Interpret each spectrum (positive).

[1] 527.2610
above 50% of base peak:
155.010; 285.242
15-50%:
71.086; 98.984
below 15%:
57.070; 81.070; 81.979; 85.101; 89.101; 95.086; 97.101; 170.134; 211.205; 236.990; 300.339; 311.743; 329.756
Ranked ion formulas (unconfirmed): C23H44O11P+ (73% of fragment height); C28H40NaO8+ (73% of fragment height). Top candidate: [M+H]+ of C23H43O11P. If C23H44O11P+: assigned ions: 285.242 C17H33O3+, 211.205 C14H27O+, 155.010 C3H8O5P+, 98.984 H4O4P+, 97.101 C7H13+, 95.086 C7H11+, 85.101 C6H13+, 81.070 C6H9+, 71.086 C5H11+, 57.070 C4H9+. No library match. Retention 5.4 min.

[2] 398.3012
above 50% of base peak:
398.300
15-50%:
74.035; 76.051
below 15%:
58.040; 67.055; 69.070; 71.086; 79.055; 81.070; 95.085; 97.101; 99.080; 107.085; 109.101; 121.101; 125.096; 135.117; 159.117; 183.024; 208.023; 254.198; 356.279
Ion formula probably C21H40N3O4+. Confidence 0.73. Retention 5.5 min.
Peak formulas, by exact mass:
- 398.300 C21H40N3O4+ precursor
- 356.279 C20H38NO4+ (CH2N2 lost)
- 159.117 C12H15+
- 135.117 C10H15+
- 125.096 C8H13O+
- 121.101 C9H13+
- 109.101 C8H13+
- 107.085 C8H11+
- 99.080 C6H11O+
- 97.101 C7H13+
- 95.085 C7H11+
- 81.070 C6H9+
- 79.055 C6H7+
- 71.086 C5H11+
- 69.070 C5H9+
- 67.055 C5H7+

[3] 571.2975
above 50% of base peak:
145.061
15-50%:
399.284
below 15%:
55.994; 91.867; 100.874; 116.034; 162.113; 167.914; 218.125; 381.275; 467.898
Ion formula probably C24H48N2O11P+. Confidence 0.66. Retention 5.5 min.
Peak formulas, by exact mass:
- 399.284 C21H39N2O5+
- 381.275 C21H37N2O4+
- 162.113 C7H16NO3+
- 145.061 C5H9N2O3+
- 116.034 C4H6NO3+

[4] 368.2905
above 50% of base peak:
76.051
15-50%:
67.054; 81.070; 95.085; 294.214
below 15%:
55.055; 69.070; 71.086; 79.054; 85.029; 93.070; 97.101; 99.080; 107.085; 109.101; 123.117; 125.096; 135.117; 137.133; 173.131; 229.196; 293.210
Ion formula probably C20H38N3O3+. Confidence 0.54. Retention 5.7 min.
Peak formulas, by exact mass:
- 293.210 C18H29O3+ (C2H9N3 lost)
- 229.196 C17H25+
- 125.096 C8H13O+
- 123.117 C9H15+
- 109.101 C8H13+
- 99.080 C6H11O+
- 97.101 C7H13+
- 95.085 C7H11+
- 85.029 C4H5O2+
- 81.070 C6H9+
- 79.054 C6H7+
- 71.086 C5H11+
- 69.070 C5H9+
- 67.054 C5H7+
- 55.055 C4H7+

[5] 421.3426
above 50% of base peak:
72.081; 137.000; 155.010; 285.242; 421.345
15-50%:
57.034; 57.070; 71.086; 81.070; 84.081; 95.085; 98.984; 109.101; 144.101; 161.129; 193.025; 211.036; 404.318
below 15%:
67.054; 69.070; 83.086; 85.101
By mass alone: 161.129 C7H17N2O2+, 109.101 C8H13+, 95.085 C7H11+, 85.101 C6H13+, 84.081 C5H10N+, 83.086 C6H11+, 81.070 C6H9+, 72.081 C4H10N+, 71.086 C5H11+, 69.070 C5H9+, 67.054 C5H7+, 57.070 C4H9+, 57.034 C3H5O+. Possible markers: 84.081 (lysine or pipecolate immonium). No formula scored well. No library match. Retention 5.7 min.

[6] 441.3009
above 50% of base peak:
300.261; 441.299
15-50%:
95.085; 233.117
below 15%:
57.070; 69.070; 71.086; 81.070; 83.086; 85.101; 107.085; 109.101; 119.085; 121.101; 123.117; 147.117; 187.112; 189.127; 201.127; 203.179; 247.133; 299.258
Composition C28H41O4+; not identified further. A better scan would help confirm this. Confidence 0.93. Retention 5.7 min.
Peak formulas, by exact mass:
- 441.299 C28H41O4+ precursor
- 299.258 C18H35O3+
- 247.133 C15H19O3+
- 233.117 C14H17O3+
- 203.179 C15H23+
- 201.127 C14H17O+
- 189.127 C13H17O+
- 187.112 C13H15O+
- 147.117 C11H15+
- 123.117 C9H15+
- 121.101 C9H13+
- 119.085 C9H11+
- 109.101 C8H13+
- 107.085 C8H11+
- 95.085 C7H11+
- 85.101 C6H13+
- 83.086 C6H11+
- 81.070 C6H9+
- 71.086 C5H11+
- 69.070 C5H9+
- 57.070 C4H9+

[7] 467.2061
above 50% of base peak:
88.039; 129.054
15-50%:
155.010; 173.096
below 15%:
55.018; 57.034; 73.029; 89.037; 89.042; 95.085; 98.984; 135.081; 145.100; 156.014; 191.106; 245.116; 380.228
C27H31O7+; most likely C27H30O7 as [M+H]+. No structure assigned. Much of the strong signal is not assigned to this ion. Retention 5.7 min.

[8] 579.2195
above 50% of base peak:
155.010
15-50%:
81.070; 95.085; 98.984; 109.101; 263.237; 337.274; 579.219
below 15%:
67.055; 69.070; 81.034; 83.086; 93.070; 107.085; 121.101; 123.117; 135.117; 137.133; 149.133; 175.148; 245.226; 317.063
By mass alone: 149.133 C11H17+, 137.133 C10H17+, 135.117 C10H15+, 123.117 C9H15+, 121.101 C9H13+, 109.101 C8H13+, 107.085 C8H11+, 95.085 C7H11+, 93.070 C7H9+, 83.086 C6H11+, 81.070 C6H9+, 81.034 C5H5O+, 69.070 C5H9+, 67.055 C5H7+. Ranked ion formulas (unconfirmed): C25H40O13P+ (100% of fragment height). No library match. Retention 5.8 min.

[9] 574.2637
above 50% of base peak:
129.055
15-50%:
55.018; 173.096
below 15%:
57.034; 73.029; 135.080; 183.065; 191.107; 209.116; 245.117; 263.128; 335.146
Ranked ion formulas (unconfirmed): C30H40NO10+ (83% of fragment height). If C30H40NO10+: main product ions: 263.128 C15H19O4+, 245.117 C15H17O3+, 209.116 C12H17O3+, 183.065 C9H11O4+, 173.096 C12H13O+, 135.080 C9H11O+, 129.055 C6H9O3+, 55.018 C3H3O+. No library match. Retention 5.8 min.

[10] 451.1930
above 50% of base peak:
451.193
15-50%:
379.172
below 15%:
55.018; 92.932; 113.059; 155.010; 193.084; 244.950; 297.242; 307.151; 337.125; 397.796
Likely Ebecryl 53, C=CC(=O)OCCCOCC(COCCCOC(=O)C=C)OCCCOC(=O)C=C or a close isomer (C21H32O9, [M+Na]+). Confidence 0.81. Retention 5.9 min.
Candidates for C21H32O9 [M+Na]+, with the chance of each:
- Ebecryl 53, C=CC(=O)OCCCOCC(COCCCOC(=O)C=C)OCCCOC(=O)C=C, p=0.35
- C=CC(=O)OC(C)COCC(COCC(C)OC(=O)C=C)OCC(C)OC(=O)C=C, p=0.17
- C=CC(=O)OCC(C)OCC(COC(C)COC(=O)C=C)OC(C)COC(=O)C=C, p=0.10
- C=CC(=O)OCCC(O)C(CC)(C(O)CCOC(=O)C=C)C(O)CCOC(=O)C=C, p=0.05
- none of these, p=0.33
Peak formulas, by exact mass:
- 451.193 C21H32NaO9+ precursor
- 379.172 C18H28NaO7+ (C3H4O2 lost)
- 307.151 C15H24NaO5+
- 193.084 C9H14NaO3+
- 113.059 C6H9O2+
- 55.018 C3H3O+

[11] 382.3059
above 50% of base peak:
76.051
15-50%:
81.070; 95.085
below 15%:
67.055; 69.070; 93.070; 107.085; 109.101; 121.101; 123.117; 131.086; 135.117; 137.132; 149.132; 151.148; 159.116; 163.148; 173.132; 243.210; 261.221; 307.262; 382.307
Ion formula probably C21H40N3O3+. Confidence 0.77. Retention 5.9 min.
Peak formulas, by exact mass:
- 382.307 C21H40N3O3+ precursor
- 307.262 C20H35O2+ (CH5N3O lost)
- 261.221 C18H29O+
- 243.210 C18H27+
- 137.132 C10H17+
- 135.117 C10H15+
- 131.086 C10H11+
- 123.117 C9H15+
- 121.101 C9H13+
- 109.101 C8H13+
- 95.085 C7H11+
- 81.070 C6H9+
- 67.055 C5H7+

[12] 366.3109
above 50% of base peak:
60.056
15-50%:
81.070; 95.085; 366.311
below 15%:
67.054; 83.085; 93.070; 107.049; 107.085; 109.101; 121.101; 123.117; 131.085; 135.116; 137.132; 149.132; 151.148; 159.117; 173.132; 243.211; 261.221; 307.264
Ranked ion formulas (unconfirmed): C21H40N3O2+ (97% of fragment height). Top candidate: [M+H]+ of C21H39N3O2. If C21H40N3O2+: main product ions: 307.264 C20H35O2+, 261.221 C18H29O+, 137.132 C10H17+, 109.101 C8H13+, 95.085 C7H11+, 81.070 C6H9+, 67.054 C5H7+. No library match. Retention 6.0 min.

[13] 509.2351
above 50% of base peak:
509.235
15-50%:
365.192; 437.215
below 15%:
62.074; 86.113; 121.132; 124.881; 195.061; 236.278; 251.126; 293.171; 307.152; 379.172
Ion formula probably C24H38NaO10+. Confidence 0.75. Retention 6.3 min.
Peak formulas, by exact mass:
- 509.235 C24H38NaO10+ precursor
- 437.215 C21H34NaO8+ (C3H4O2 lost)
- 379.172 C18H28NaO7+
- 365.192 C18H30NaO6+
- 307.152 C15H24NaO5+
- 251.126 C12H20NaO4+

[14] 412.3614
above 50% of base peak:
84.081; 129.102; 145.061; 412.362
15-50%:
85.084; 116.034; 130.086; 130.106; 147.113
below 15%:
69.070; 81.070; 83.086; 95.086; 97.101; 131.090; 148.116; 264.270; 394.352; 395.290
C24H47N2O3+; most likely C24H46N2O3 as [M+H]+. No structure assigned. What was isolated is the M+1 isotope of that ion. Confidence 0.92. Retention 6.3 min.

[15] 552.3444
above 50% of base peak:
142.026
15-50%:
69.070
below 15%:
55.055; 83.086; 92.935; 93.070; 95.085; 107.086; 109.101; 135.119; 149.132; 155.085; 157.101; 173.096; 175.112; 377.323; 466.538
By mass alone: 157.101 C12H13+, 107.086 C8H11+, 69.070 C5H9+. No formula scored well. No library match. Retention 6.6 min.

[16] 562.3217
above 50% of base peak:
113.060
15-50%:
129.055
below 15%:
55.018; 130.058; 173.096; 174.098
Ion formula probably C27H48NO11+. Confidence 0.55. Retention 6.6 min.
Peak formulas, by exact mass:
- 173.096 C12H13O+
- 129.055 C6H9O3+
- 113.060 C6H9O2+
- 55.018 C3H3O+

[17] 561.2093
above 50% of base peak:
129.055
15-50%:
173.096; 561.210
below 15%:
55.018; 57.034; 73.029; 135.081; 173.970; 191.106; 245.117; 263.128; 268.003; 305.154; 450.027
By mass alone: 129.055 C6H9O3+, 55.018 C3H3O+. No formula scored well. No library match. Retention 6.6 min.

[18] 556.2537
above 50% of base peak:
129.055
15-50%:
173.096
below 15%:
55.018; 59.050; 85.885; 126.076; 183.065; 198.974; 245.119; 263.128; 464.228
Ranked ion formulas (unconfirmed): C30H38NO9+ (90% of fragment height). If C30H38NO9+: peaks explained: 464.228 C24H34NO8+, 263.128 C15H19O4+, 183.065 C9H11O4+, 173.096 C12H13O+, 129.055 C6H9O3+, 59.050 C3H7O+, 55.018 C3H3O+. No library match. Retention 6.6 min.

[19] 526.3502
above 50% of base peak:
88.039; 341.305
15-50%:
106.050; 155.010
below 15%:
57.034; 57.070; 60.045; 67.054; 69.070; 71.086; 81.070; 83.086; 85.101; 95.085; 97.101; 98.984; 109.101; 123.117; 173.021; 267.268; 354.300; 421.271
Ion formula probably C25H53NO8P+. This ion alone may not settle the call. Confidence 0.76. Retention 6.8 min.
Peak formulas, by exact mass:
- 421.271 C21H42O6P+
- 354.300 C21H40NO3+
- 341.305 C21H41O3+
- 173.021 C3H10O6P+
- 155.010 C3H8O5P+
- 109.101 C8H13+
- 106.050 C3H8NO3+
- 98.984 H4O4P+
- 97.101 C7H13+
- 95.085 C7H11+
- 88.039 C3H6NO2+
- 85.101 C6H13+
- 83.086 C6H11+
- 81.070 C6H9+
- 71.086 C5H11+
- 69.070 C5H9+
- 60.045 C2H6NO+
- 57.070 C4H9+

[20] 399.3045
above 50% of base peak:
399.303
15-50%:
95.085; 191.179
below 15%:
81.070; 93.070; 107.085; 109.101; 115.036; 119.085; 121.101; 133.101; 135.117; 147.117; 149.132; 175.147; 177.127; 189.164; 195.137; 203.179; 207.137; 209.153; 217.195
Ranked ion formulas (unconfirmed): C30H39+ (79% of fragment height). If C30H39+: fragments: 217.195 C16H25+, 203.179 C15H23+, 191.179 C14H23+, 189.164 C14H21+, 175.147 C13H19+, 149.132 C11H17+, 147.117 C11H15+, 135.117 C10H15+, 133.101 C10H13+, 121.101 C9H13+, 119.085 C9H11+, 109.101 C8H13+, 107.085 C8H11+, 95.085 C7H11+, 93.070 C7H9+, 81.070 C6H9+. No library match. Retention 7.3 min.

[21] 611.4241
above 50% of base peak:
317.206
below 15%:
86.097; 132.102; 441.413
By mass alone: 132.102 C6H14NO2+, 86.097 C5H12N+. No formula scored well. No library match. Retention 7.4 min.

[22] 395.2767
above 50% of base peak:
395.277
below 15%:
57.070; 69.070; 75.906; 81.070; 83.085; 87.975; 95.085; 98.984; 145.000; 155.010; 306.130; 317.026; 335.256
Ion formula probably C21H40NaO5+. Confidence 0.65. Retention 7.5 min.
Peak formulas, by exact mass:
- 395.277 C21H40NaO5+ precursor
- 335.256 C19H36NaO3+ (C2H4O2 lost)
- 95.085 C7H11+
- 83.085 C6H11+
- 81.070 C6H9+
- 69.070 C5H9+
- 57.070 C4H9+

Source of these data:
Source given for the study: environmental samples
Instrument: Q Exactive
Study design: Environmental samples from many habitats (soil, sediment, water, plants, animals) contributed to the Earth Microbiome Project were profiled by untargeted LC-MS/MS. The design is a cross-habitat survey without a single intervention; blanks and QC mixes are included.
Method: C18 reversed-phase, positive mode, Q Exactive DDA
Project: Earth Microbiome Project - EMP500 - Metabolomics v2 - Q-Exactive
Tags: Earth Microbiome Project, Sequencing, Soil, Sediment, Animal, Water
